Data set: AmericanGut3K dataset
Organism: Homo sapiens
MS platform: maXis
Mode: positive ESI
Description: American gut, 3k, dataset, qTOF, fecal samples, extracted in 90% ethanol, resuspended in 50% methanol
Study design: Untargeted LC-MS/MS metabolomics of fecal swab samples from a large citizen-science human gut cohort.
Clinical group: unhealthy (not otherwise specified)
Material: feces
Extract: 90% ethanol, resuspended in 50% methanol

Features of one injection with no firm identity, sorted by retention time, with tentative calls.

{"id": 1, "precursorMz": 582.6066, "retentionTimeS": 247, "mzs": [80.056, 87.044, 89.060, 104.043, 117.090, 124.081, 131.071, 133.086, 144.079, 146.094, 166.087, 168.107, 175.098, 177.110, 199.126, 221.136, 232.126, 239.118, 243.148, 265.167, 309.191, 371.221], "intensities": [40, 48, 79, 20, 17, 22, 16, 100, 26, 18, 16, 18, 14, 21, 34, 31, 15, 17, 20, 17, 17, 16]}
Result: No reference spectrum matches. Formula: undetermined. By mass alone: 166.087 C9H12NO2+, 89.060 C4H9O2+, 87.044 C4H7O2+. Often a marker: 89.060 (polyethylene glycol unit); isomers are possible.

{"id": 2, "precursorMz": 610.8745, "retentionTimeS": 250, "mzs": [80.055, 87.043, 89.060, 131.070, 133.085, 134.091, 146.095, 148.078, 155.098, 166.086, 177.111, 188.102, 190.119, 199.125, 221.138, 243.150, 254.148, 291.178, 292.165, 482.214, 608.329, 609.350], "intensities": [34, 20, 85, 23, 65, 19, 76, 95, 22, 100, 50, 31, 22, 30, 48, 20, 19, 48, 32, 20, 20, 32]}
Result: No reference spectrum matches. Formula: undetermined. By mass alone: 146.095 C10H12N+, 131.070 C6H11O3+, 89.060 C4H9O2+, 87.043 C4H7O2+. Often a marker: 89.060 (polyethylene glycol unit); isomers are possible.

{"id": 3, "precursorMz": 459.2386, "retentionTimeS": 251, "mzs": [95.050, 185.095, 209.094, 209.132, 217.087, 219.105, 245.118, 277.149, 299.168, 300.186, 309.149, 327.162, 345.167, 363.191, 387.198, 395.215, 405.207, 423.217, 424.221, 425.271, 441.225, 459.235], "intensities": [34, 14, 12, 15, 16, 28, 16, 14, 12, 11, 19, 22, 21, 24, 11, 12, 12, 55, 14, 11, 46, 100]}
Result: Tentative composition C26H35O7+.

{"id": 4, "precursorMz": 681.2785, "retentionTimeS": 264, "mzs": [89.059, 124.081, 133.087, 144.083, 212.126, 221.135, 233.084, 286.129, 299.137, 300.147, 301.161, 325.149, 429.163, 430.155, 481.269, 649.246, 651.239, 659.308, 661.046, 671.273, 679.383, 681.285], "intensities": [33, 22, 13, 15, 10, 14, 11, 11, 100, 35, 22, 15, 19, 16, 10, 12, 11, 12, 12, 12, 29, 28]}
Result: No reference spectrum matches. Formula: undetermined. By mass alone: 89.059 C4H9O2+. Often a marker: 89.059 (polyethylene glycol unit); isomers are possible.

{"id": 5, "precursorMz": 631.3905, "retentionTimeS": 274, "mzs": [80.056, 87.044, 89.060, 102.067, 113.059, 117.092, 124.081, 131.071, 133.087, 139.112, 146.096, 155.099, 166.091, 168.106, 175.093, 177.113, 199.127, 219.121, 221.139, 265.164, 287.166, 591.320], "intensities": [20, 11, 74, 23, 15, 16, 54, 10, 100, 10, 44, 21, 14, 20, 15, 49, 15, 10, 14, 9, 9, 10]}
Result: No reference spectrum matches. Formula: undetermined. By mass alone: 146.096 C10H12N+, 117.092 C6H13O2+, 89.060 C4H9O2+, 87.044 C4H7O2+. Often a marker: 89.060 (polyethylene glycol unit); isomers are possible.

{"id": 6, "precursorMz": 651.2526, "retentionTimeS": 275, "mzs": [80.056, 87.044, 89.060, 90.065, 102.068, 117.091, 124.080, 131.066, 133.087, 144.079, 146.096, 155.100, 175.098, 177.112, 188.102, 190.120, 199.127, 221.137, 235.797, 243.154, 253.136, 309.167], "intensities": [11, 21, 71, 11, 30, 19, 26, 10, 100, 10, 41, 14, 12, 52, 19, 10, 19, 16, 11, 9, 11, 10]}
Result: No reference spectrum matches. Formula: undetermined. By mass alone: 146.096 C10H12N+, 89.060 C4H9O2+, 87.044 C4H7O2+. Often a marker: 89.060 (polyethylene glycol unit); isomers are possible.

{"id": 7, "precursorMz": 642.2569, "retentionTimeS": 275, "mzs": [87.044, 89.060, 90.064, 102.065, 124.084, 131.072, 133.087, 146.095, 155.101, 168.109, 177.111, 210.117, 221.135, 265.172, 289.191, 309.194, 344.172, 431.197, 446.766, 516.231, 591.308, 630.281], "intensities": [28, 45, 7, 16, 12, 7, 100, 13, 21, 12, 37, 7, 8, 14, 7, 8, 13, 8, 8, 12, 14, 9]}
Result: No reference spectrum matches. Formula: undetermined. By mass alone: 146.095 C10H12N+, 102.065 C3H8N3O+, 89.060 C4H9O2+, 87.044 C4H7O2+. Often a marker: 89.060 (polyethylene glycol unit); isomers are possible.

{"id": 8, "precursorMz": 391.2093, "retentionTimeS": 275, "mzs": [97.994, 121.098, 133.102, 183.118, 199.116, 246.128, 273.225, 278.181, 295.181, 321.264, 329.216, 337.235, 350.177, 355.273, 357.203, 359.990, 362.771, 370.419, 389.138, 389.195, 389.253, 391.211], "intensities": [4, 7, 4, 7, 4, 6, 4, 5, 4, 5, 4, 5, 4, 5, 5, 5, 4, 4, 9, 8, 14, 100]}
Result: Tentative composition C22H31O6+. A better scan would help confirm this.
